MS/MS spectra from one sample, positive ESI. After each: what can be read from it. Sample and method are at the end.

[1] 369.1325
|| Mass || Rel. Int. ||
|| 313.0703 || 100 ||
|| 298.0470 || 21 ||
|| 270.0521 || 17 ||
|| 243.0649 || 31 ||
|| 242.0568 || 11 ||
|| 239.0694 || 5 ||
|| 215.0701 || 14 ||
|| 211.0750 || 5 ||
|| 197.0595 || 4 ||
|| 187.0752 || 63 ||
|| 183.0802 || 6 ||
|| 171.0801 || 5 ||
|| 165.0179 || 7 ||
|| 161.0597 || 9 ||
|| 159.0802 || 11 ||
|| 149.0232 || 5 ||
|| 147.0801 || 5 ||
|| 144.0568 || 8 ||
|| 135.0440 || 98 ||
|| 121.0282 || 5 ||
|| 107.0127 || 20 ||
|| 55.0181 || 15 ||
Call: Neutral losses: C4H8 to 313.0703. Peaks explained: 313.0703 C17H13O6+, 187.0752 C12H11O2+, 135.0440 C8H7O2+. Tentatively Anhydroicaritin, COc1ccc(-c2oc3c4c(cc(O)c3c(=O)c2O)OC(C)(C)CC4)cc1 or a related isomer (C21H20O6, [M+H]+). Class: Flavonoids. Estimated probability 0.66. Retention time: 330 s.
Chance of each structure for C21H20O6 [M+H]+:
- Icaritin, COc1ccc(-c2oc3c(CC=C(C)C)c(O)cc(O)c3c(=O)c2O)cc1 21%
- Anhydroicaritin, COc1ccc(-c2oc3c4c(cc(O)c3c(=O)c2O)OC(C)(C)CC4)cc1 17%
- not listed 62%

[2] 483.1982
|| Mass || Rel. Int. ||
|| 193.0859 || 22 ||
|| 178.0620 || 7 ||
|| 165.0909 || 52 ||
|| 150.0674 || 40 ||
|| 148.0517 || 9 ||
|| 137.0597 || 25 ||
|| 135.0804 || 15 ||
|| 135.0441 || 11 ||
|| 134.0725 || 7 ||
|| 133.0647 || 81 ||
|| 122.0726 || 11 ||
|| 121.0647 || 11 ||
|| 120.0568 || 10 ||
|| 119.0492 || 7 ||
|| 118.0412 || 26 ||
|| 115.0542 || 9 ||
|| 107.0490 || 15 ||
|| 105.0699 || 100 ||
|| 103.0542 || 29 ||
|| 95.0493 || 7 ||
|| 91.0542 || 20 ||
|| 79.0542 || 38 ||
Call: Tentatively C=CCc1cc(OC)c(OC(C)C(OC(C)=O)c2cc(OC)c(OC)c(OC)c2)c(OC)c1 (C25H32O8, [M+Na]+). Class: Benzene and substituted derivatives. Estimated probability 0.58. Retention time: 364 s.
Chance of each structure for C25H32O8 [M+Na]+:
- C=CCc1cc(OC)c(OC(C)C(OC(C)=O)c2cc(OC)c(OC)c(OC)c2)c(OC)c1 58%
- not listed 42%

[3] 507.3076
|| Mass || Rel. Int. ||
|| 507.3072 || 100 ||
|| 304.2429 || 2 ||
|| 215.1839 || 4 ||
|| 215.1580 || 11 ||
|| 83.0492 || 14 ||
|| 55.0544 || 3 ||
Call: Ion formula C30H44NaO5+; adduct and structure open. Another ion of the same compound would help confirm this. Retention time: 369 s.

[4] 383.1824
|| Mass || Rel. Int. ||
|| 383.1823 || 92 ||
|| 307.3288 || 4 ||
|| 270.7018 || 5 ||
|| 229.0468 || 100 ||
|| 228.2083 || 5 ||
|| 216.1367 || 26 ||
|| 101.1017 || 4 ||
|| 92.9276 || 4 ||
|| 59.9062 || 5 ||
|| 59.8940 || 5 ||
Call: Tentative composition C21H28NaO5+. Estimated probability 0.82. Retention time: 380 s.
Chance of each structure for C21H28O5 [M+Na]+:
- COc1c(C)c2c(c(O)c1CC=C(C)CCCC(C)C(C)=O)C(=O)OC2 28%
- C=C(O)C(C)CCCC(C)=CCc1c(O)c2c(c(C)c1OC)COC2=O 5%
- COc1c(C)c2c(c(O)c1CC=C(C)CCC=C(C)CCO)C(=O)OC2 4%
- not listed 63%

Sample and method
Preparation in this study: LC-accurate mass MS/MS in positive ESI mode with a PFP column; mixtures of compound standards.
This injection: method: positive ESI, PFP column; material: mixture of reference compounds (metabolites and exposome chemicals); run type: standard
Project: 2022 CASMI Contest - Raw Data
